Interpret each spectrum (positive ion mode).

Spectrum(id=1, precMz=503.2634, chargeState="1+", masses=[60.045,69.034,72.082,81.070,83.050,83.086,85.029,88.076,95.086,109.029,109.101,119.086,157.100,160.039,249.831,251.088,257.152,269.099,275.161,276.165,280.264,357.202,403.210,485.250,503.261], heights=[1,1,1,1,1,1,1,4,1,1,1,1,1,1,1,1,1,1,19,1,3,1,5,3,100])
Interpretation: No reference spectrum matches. Formula: undetermined. Fragments with one fitting formula: 88.076 C4H10NO+, 81.070 C6H9+, 60.045 C2H6NO+. Retention time: 294 s.

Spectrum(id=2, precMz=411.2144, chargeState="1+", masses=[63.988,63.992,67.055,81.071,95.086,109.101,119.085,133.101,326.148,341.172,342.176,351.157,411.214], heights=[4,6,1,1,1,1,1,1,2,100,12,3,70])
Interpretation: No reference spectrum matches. Formula: undetermined. Retention time: 295 s.

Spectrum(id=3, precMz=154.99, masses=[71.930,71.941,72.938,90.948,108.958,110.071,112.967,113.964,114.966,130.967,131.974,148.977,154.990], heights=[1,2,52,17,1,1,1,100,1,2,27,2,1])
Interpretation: Reads as inorganic or metal-containing ion. Confidence 0.80. Retention time: 295 s.

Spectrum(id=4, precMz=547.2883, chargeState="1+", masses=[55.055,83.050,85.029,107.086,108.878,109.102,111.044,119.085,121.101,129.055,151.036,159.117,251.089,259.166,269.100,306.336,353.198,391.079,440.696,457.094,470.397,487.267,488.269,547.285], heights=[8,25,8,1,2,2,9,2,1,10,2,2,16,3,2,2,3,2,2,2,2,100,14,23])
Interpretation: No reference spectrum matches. Formula: undetermined. Fragments with one fitting formula: 129.055 C6H9O3+, 111.044 C6H7O2+, 85.029 C4H5O2+, 83.050 C5H7O+, 55.055 C4H7+. Retention time: 297 s.

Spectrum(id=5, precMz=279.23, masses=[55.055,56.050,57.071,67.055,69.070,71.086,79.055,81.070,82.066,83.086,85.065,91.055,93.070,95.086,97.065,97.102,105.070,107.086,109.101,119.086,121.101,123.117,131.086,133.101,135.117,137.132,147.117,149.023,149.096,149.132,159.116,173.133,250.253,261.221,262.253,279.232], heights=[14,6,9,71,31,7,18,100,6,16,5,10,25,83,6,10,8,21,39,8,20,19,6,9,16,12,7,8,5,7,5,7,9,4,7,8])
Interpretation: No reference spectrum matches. Formula: undetermined. Fragments with one fitting formula: 149.132 C11H17+, 147.117 C11H15+, 137.132 C10H17+, 135.117 C10H15+, 133.101 C10H13+, 123.117 C9H15+, 97.102 C7H13+, 83.086 C6H11+, 79.055 C6H7+, 71.086 C5H11+, 69.070 C5H9+, 67.055 C5H7+, 57.071 C4H9+, 56.050 C3H6N+, 55.055 C4H7+. Retention time: 297 s.

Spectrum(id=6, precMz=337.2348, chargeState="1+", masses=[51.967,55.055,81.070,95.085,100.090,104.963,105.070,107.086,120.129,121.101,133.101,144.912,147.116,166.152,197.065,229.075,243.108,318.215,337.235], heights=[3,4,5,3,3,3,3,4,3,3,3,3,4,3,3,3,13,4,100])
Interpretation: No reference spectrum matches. Formula: undetermined. Fragments with one fitting formula: 133.101 C10H13+, 107.086 C8H11+, 105.070 C8H9+, 95.085 C7H11+, 81.070 C6H9+, 55.055 C4H7+. Retention time: 297 s.

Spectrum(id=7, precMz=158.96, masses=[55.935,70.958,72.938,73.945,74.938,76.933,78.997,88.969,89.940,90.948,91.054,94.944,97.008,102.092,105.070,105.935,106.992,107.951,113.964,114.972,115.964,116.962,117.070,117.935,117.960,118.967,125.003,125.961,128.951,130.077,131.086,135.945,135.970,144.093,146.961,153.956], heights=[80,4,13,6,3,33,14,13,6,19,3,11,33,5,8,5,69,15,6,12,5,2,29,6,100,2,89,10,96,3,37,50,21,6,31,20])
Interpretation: Likely calcium adduct ion: CaC4H2NO2Na+. Confidence 0.69. Retention time: 298 s.

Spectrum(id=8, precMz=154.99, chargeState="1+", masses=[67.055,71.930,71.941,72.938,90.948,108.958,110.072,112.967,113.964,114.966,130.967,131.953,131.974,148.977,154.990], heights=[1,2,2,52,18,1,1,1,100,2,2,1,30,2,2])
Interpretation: Reads as inorganic or metal-containing ion. Confidence 0.80. Retention time: 298 s.

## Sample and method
Organism: Euphorbiaceae
Instrument: Q-Exactive Plus
Preparation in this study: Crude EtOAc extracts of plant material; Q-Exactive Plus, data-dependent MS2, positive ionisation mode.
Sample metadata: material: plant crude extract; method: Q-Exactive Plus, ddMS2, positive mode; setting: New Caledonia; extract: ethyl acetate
Study: New Caledonian Euphorbiaceae part1
